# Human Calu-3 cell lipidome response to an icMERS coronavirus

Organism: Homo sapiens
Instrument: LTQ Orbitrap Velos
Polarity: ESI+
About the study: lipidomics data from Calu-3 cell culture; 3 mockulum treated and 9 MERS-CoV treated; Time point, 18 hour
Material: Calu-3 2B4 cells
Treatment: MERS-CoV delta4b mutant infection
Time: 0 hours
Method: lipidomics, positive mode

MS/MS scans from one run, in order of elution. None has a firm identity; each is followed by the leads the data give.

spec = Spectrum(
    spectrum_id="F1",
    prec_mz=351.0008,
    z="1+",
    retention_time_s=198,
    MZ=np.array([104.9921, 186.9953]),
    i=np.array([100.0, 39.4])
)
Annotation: Likely salt cluster ion: C8H12O8Na5+.

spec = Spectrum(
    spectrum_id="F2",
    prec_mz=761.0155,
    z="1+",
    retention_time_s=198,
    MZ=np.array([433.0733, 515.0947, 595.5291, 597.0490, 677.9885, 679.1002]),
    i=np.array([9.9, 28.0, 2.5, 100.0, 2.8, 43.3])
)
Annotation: Likely salt cluster ion: C18H27O18Na10+. This scan alone may not settle the call.

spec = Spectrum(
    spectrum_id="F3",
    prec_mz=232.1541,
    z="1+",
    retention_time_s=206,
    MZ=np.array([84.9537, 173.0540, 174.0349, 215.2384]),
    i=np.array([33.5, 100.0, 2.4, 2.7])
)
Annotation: Tentative composition C11H22NO4+. This scan alone may not settle the call. Much of the strong signal is not assigned to this ion.

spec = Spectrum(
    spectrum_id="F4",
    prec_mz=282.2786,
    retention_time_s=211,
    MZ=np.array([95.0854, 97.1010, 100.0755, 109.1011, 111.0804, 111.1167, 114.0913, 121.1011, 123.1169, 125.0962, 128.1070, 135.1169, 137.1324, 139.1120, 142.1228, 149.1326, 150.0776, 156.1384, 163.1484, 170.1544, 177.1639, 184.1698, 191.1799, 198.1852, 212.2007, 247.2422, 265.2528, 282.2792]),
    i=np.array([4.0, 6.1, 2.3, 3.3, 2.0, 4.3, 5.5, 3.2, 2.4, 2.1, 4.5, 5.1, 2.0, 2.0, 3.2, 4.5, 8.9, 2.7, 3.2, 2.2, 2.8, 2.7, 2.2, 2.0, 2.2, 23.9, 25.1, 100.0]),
    label=["C7H11+", "C7H13+", "C5H10NO+", "C8H13+", "C7H11O+", "C8H15+", "C6H12NO+", "C9H13+", "C9H15+", "C8H13O+", "C7H14NO+", "C10H15+", "C10H17+", "C9H15O+", "C8H16NO+", "C11H17+", "", "C9H18NO+", "", "C10H20NO+", "", "C11H22NO+ (loss of C7H14)", "", "C12H24NO+ (loss of C6H12)", "C13H26NO+ (loss of C5H10)", "C18H31+ (loss of H2O + NH3)", "C18H33O+ (loss of NH3)", "precursor"]
)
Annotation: A weak lead: FA 18:1 amide, C18H35NO, [M+H]+.

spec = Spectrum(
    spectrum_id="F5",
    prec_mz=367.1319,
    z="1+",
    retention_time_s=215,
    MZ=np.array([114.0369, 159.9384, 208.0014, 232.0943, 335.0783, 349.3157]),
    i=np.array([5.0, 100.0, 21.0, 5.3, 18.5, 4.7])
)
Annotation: Composition C17H23N2O5S+; not identified further. This scan alone may not settle the call. Much of the strong signal is not assigned to this ion.

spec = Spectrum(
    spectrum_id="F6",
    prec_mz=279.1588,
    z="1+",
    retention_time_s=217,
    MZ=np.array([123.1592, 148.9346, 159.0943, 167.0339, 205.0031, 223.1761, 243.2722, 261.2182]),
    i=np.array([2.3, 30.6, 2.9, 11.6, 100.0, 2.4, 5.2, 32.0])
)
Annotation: Tentative composition C16H23O4+. This scan alone may not settle the call. Much of the strong signal is not assigned to this ion.

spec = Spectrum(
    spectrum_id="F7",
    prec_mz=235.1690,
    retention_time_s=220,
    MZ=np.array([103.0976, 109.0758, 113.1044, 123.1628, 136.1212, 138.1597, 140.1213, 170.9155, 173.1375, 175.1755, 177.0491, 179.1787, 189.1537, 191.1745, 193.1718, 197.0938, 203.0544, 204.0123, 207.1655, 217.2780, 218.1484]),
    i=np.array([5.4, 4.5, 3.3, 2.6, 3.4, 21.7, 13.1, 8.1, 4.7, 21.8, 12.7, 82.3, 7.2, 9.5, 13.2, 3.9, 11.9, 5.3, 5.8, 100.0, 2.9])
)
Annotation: Tentative composition C15H23O2+. This scan alone may not settle the call. Much of the strong signal is not assigned to this ion.

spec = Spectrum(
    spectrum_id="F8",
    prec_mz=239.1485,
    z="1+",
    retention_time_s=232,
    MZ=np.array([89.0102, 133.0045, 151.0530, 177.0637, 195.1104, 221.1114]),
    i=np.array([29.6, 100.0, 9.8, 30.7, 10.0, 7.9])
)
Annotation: Composition C10H23O6+; not identified further. This scan alone may not settle the call. Much of the strong signal is not assigned to this ion.

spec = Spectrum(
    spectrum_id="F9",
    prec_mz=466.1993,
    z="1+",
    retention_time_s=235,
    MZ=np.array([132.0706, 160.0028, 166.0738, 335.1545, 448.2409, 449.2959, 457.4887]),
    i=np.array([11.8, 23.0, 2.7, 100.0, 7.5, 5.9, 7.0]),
    label=["", "", "", "C18H25NO3S+•", "", "", ""]
)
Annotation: Likely formula C22H31N3O6S ([M+H]+, ion C22H32N3O6S+). This scan alone may not settle the call.
Candidates for C22H31N3O6S [M+H]+, with the chance of each: CC1(C)SC(C(NC(=O)Cc2ccccc2)C(=O)NCCCCCC(=O)O)NC1C(=O)O, p=34% | none of these, p=66%

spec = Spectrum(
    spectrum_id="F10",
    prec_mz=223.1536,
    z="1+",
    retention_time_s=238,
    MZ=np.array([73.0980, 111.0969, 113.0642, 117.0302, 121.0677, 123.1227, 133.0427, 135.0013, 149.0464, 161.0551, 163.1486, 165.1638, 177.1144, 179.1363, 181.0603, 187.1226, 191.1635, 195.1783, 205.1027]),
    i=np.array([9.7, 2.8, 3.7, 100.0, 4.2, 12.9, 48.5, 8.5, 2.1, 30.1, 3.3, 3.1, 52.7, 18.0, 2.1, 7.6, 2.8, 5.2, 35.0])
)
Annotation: Composition C10H23O5+; not identified further. This scan alone may not settle the call. Much of the strong signal is not assigned to this ion.

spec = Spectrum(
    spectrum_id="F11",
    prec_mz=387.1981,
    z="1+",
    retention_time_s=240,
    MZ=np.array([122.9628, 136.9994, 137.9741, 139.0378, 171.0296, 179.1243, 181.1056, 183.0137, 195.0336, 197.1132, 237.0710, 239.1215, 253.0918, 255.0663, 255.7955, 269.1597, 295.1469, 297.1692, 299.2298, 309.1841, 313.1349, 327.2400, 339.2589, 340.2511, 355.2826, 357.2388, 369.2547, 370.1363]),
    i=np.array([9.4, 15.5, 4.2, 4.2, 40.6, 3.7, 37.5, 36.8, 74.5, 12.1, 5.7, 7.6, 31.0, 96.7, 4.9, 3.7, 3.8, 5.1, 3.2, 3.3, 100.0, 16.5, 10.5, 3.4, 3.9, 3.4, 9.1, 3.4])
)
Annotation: Tentative composition C17H32NaO8+. This scan alone may not settle the call. Much of the strong signal is not assigned to this ion.

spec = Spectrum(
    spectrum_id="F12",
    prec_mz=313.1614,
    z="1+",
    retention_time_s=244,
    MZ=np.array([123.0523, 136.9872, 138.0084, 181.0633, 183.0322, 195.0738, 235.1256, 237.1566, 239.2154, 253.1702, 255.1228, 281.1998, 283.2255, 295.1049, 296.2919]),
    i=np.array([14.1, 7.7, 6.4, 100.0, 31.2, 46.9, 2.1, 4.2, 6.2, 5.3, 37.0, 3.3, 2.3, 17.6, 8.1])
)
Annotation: Tentative composition C14H26NaO6+. This scan alone may not settle the call.

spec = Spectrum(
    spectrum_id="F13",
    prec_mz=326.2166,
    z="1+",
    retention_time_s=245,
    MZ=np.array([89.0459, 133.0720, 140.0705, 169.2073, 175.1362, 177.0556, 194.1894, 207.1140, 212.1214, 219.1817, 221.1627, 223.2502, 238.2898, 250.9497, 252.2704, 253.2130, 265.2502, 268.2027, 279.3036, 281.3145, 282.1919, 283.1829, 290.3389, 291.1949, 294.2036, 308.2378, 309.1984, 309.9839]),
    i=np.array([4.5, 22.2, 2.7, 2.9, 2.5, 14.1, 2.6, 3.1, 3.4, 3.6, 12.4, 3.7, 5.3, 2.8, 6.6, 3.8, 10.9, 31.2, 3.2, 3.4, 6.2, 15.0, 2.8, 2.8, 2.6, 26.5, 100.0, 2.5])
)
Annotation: Composition C14H32NO7+; not identified further. This scan alone may not settle the call. Much of the strong signal is not assigned to this ion.

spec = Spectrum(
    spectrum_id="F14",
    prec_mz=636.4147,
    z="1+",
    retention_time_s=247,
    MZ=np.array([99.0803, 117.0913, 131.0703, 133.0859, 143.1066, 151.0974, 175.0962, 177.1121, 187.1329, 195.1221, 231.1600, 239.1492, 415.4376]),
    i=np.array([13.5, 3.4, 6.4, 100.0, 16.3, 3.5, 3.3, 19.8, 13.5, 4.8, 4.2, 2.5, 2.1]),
    label=["C6H11O+", "", "C6H11O3+", "C6H13O3+", "C8H15O2+", "", "", "C8H17O4+", "C10H19O3+", "C8H19O5+", "C12H23O4+", "", ""]
)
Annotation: Tentative composition C28H62NO14+.
Candidates for C28H58O14 [M+NH4]+, with the chance of each: OCCOCCOCCOCCOCCOCCOCCCCOCCOCCOCCOCCOCCOCCO (in silico), p=8% | OCCOCCOCCOCCOCCOCCCCOCCOCCOCCOCCOCCOCCOCCO (in silico), p=3% | none of these, p=89%

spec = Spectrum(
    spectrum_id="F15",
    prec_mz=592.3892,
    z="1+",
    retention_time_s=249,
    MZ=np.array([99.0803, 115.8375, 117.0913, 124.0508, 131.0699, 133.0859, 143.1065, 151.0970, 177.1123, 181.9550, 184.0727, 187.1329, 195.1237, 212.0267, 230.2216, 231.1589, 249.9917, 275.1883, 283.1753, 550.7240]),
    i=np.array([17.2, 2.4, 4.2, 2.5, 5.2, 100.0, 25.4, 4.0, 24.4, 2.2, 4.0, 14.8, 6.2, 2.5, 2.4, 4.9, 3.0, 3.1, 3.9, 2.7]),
    label=["C6H11O+", "", "C6H13O2+", "", "C6H11O3+", "C6H13O3+", "C8H15O2+", "C6H15O4+", "C8H17O4+", "", "", "C10H19O3+", "", "", "", "C12H23O4+", "", "", "", ""]
)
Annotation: Tentative composition C26H58NO13+.
Candidates for C26H54O13 [M+NH4]+, with the chance of each: OCCOCCOCCOCCOCCOCCCCOCCOCCOCCOCCOCCOCCO, p=12% | none of these, p=88%

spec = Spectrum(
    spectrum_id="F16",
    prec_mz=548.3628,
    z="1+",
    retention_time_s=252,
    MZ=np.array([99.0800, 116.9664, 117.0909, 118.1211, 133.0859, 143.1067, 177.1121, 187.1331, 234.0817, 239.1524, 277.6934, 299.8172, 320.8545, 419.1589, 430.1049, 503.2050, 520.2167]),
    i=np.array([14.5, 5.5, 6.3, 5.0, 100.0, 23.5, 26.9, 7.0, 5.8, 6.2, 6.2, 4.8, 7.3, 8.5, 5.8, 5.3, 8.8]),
    label=["C6H11O+", "", "C6H13O2+", "", "C6H13O3+", "C8H15O2+", "C8H17O4+", "C10H19O3+", "", "", "", "", "", "", "", "", ""]
)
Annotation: Likely formula C24H50O12 ([M+NH4]+, ion C24H54NO12+).

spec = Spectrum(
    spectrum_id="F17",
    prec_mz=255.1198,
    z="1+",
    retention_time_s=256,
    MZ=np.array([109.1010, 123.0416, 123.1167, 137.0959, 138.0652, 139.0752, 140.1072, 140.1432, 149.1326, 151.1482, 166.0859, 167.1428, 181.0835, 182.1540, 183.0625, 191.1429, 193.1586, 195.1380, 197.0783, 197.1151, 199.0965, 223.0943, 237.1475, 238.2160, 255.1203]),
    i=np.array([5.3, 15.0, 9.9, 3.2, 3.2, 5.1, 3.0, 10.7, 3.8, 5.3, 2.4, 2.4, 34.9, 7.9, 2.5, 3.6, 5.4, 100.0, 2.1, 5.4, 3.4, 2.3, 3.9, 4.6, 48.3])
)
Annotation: Small ions: 123.1167 C9H15+, 109.1010 C8H13+.

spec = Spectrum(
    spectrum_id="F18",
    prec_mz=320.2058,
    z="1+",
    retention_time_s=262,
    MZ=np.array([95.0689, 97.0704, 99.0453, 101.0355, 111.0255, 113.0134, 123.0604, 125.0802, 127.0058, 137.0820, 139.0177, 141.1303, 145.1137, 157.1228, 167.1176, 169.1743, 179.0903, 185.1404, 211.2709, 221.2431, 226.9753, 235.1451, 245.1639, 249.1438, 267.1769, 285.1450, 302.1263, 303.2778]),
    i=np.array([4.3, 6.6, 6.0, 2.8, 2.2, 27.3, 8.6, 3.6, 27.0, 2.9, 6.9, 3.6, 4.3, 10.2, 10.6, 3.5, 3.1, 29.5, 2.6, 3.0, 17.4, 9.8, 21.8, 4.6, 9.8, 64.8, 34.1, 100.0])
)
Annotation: Composition C15H30NO6+; not identified further. This scan alone may not settle the call. Much of the strong signal is not assigned to this ion.

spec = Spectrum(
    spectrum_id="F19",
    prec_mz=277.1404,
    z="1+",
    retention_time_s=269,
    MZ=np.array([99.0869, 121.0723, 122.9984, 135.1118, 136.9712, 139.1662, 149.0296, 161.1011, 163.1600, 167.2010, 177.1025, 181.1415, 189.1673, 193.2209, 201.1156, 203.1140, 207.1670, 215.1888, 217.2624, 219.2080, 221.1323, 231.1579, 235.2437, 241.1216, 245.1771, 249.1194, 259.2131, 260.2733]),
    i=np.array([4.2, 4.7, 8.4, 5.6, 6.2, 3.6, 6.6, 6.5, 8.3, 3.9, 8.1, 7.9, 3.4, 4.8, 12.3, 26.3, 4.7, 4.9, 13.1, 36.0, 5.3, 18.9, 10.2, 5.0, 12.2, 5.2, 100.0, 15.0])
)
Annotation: Tentative composition C14H22NaO4+. This scan alone may not settle the call. Much of the strong signal is not assigned to this ion.
